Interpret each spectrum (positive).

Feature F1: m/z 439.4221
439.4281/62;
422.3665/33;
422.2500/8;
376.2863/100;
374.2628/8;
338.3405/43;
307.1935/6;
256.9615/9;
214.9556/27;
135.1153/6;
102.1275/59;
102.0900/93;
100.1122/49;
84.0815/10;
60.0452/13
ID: By mass alone: 102.1275 C6H16N+, 100.1122 C6H14N+, 84.0815 C5H10N+, 60.0452 C2H6NO+. RT = 4.6 min

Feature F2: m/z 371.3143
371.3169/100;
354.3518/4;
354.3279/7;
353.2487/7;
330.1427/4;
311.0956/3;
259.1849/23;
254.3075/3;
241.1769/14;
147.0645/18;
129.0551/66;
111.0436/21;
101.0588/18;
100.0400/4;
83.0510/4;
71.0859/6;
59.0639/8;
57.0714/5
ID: [M+H]+ of C22H42O4, probably Di(2-ethylhexyl) adipate, CCCCC(CC)COC(=O)CCCCC(=O)OCC(CC)CCCC. Class: Fatty Acyls. This scan alone may not settle the call. RT = 4.3 min.
Structure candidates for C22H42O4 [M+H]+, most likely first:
  0.83 Di(2-ethylhexyl) adipate, CCCCC(CC)COC(=O)CCCCC(=O)OCC(CC)CCCC
  0.17 something else
Peak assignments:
  71.0859: C5H11+
  101.0588: C5H9O2+
  111.0436: C6H7O2+
  129.0551: C6H9O3+
  147.0645: C6H11O4+
  371.3169: precursor

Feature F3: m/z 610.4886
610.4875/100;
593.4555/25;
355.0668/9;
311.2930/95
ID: [M+NH4]+ of C32H64O9; a weak lead is CCCCCCCCCCCCCCCCCC(=O)OCCOCCOCCOCCOCCOCCOCCO or something close to it. Class: Fatty Acyls. This scan alone may not settle the call. RT = 3.7 min.
Structure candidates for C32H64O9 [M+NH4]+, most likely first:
  0.52 CCCCCCCCCCCCCCCCCC(=O)OCCOCCOCCOCCOCCOCCOCCO
  0.48 something else
Peak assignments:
  311.2930: C20H39O2+
  610.4875: precursor

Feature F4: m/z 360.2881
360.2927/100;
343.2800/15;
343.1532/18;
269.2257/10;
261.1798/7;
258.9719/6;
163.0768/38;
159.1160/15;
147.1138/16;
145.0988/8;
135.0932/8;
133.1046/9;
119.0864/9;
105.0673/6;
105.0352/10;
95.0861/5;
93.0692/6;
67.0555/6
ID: Losses from the precursor: C3H9NO2 to 269.2257. By mass alone: 159.1160 C12H15+, 95.0861 C7H11+, 93.0692 C7H9+. RT = 3.9 min

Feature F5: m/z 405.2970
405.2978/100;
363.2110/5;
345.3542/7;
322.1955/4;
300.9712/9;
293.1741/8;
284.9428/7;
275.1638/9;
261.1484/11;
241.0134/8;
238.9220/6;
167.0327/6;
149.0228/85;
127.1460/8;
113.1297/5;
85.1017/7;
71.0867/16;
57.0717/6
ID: Ion C25H41O4+, likely [M+H]+ of C25H40O4; structure open. RT = 4.5 min.
Structure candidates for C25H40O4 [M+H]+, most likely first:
  0.05 CC(C)CCCCCCOC(=O)c1ccccc1C(=O)OCCCCCC(C)C
  0.04 1-O-decyl 2-O-heptan-3-yl benzene-1,2-dicarboxylate, CCCCCCCCCCOC(=O)c1ccccc1C(=O)OC(CC)CCCC
  0.04 2-(15-methylhexadecoxycarbonyl)benzoic acid, CC(C)CCCCCCCCCCCCCCOC(=O)c1ccccc1C(=O)O
  0.03 1-O-decyl 2-O-heptan-4-yl benzene-1,2-dicarboxylate, CCCCCCCCCCOC(=O)c1ccccc1C(=O)OC(CCC)CCC
  0.03 CCCCCCCCCOC(=O)c1ccccc1C(=O)OC(CC)C(C)CCC
  0.81 something else
Peak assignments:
  85.1017: C6H13+
  149.0228: C8H5O3+
  167.0327: C8H7O4+
  261.1484: C16H21O3+
  275.1638: C17H23O3+
  293.1741: C17H25O4+
  405.2978: precursor

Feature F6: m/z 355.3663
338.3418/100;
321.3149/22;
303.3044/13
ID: Ion formula probably C22H47N2O+. RT = 4.5 min.
Peak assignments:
  338.3418: C22H44NO+

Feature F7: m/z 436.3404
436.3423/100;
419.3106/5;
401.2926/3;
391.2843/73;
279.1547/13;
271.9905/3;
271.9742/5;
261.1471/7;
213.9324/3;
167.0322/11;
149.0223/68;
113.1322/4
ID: Losses from the precursor: C2H7N to 391.2843. By mass alone: 113.1322 C8H17+. RT = 3.9 min

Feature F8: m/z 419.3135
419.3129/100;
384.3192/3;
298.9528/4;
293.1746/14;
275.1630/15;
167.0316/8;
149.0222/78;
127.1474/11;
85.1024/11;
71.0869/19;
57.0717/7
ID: Ion formula probably C26H43O4+. Another ion of the same compound would help confirm this. RT = 4.6 min.
Peak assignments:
  127.1474: C9H19+
  149.0222: C8H5O3+
  275.1630: C17H23O3+
  293.1746: C17H25O4+
  419.3129: precursor

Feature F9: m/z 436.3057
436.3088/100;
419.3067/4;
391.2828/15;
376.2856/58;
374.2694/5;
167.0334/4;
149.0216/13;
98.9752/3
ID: Losses from the precursor: CH3NO to 391.2828, C2H4O2 to 376.2856. RT = 4.6 min

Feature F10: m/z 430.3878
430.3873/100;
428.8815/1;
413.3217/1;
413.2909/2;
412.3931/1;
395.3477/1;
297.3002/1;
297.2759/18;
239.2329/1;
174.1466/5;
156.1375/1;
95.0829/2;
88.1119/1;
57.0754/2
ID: The ion is C25H52NO4+. This scan alone may not settle the call. RT = 4.0 min.
Peak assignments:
  88.1119: C5H14N+
  156.1375: C9H18NO+
  297.2759: C19H37O2+
  430.3873: precursor

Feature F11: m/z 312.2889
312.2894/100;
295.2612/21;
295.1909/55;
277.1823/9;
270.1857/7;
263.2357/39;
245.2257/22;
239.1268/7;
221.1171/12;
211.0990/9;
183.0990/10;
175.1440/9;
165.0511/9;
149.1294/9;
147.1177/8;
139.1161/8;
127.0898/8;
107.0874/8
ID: The ion is C19H38NO2+. RT = 4.2 min

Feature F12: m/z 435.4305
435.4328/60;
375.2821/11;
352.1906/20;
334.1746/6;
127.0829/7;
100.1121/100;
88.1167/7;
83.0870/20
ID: Ion formula probably C28H55N2O+. This scan alone may not settle the call. RT = 3.9 min.
Peak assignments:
  100.1121: C6H14N+
  435.4328: precursor

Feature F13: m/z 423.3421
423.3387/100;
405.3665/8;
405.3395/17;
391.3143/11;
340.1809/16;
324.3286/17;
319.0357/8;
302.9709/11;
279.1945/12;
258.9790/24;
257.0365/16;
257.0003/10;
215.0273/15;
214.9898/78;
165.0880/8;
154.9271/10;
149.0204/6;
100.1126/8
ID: Losses from the precursor: CH4O to 391.3143. By mass alone: 100.1126 C6H14N+. RT = 4.1 min

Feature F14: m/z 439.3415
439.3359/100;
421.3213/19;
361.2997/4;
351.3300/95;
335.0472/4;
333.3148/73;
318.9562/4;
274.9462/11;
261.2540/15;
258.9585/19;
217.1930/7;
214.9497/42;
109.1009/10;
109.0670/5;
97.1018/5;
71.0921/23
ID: By mass alone: 109.1009 C8H13+, 97.1018 C7H13+. RT = 4.0 min

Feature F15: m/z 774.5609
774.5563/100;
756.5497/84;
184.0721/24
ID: A weak lead: PC 34:2;O, C42H80NO9P, [M+H]+. RT = 4.4 min.
Peak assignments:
  184.0721: C5H15NO4P+
  756.5497: C42H79NO8P+
  774.5563: precursor

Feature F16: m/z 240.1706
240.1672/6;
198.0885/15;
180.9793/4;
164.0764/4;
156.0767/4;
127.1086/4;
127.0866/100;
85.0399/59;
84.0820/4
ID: Tentative formulas, best first: C12H22N3O2+ 0.13. By mass alone: 85.0399 C3H5N2O+. RT = 4.3 min

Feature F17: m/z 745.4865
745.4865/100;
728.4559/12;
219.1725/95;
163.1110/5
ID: Tentatively CC(C)(C)c1cc(Cn2c(=O)n(Cc3cc(C(C)(C)C)c(O)c(C(C)(C)C)c3)c(=O)n(Cc3cc(C(C)(C)C)c(O)c(C(C)(C)C)c3)c2=O)ccc1O (C44H61N3O6, [M+NH4]+). RT = 4.3 min.
Structure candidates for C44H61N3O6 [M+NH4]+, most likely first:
  0.67 CC(C)(C)c1cc(Cn2c(=O)n(Cc3cc(C(C)(C)C)c(O)c(C(C)(C)C)c3)c(=O)n(Cc3cc(C(C)(C)C)c(O)c(C(C)(C)C)c3)c2=O)ccc1O
  0.33 something else
Peak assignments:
  163.1110: C11H15O+
  728.4559: C44H62N3O6+
  745.4865: precursor

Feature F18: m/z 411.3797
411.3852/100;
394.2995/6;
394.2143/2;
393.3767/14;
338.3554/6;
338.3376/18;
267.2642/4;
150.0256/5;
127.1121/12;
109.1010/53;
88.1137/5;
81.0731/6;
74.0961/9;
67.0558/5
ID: By mass alone: 127.1121 C8H15O+, 109.1010 C8H13+, 74.0961 C4H12N+. RT = 4.6 min

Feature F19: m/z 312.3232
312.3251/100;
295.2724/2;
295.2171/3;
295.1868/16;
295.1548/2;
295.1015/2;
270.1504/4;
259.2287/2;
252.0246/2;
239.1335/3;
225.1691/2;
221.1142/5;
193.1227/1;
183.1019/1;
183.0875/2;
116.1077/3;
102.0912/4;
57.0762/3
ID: Ion formula probably C20H42NO+. The call may need more than this one scan. RT = 4.5 min

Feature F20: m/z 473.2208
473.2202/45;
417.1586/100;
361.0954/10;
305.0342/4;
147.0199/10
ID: Tentative formulas, best first: C23H39O6P2+ 0.23. Losses from the precursor: C4H8 to 417.1586. RT = 4.7 min

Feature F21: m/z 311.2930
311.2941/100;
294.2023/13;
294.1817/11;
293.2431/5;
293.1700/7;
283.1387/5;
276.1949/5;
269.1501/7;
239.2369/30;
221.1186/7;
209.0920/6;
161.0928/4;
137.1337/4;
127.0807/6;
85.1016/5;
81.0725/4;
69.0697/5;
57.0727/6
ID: Ion formula probably C20H39O2+. RT = 4.0 min

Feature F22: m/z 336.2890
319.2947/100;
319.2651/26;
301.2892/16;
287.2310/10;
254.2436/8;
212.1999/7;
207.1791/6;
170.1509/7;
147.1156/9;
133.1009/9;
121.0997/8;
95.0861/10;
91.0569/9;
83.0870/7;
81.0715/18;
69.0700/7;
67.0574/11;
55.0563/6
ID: Ion formula probably C21H38NO2+. The call may need more than this one scan. RT = 4.0 min

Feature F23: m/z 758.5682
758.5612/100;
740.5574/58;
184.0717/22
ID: Likely the lipid PC 34:2 (C42H80NO8P, [M+H]+). RT = 4.7 min.
Peak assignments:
  184.0717: C5H15NO4P+
  740.5574: C42H79NO7P+
  758.5612: precursor

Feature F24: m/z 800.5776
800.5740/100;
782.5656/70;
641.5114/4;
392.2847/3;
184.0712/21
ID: A weak lead: PC 36:3;O, C44H82NO9P, [M+H]+. RT = 4.5 min.
Peak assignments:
  184.0712: C9H12O4+•
  782.5656: C44H81NO8P+
  800.5740: precursor

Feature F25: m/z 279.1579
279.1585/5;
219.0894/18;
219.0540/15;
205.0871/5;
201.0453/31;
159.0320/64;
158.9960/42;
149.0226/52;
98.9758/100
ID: Reads as calcium adduct ion (CaC10H27N2O4+). RT = 3.9 min

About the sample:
Sample origin: Homo sapiens
Sample metadata: material: plasma
Study: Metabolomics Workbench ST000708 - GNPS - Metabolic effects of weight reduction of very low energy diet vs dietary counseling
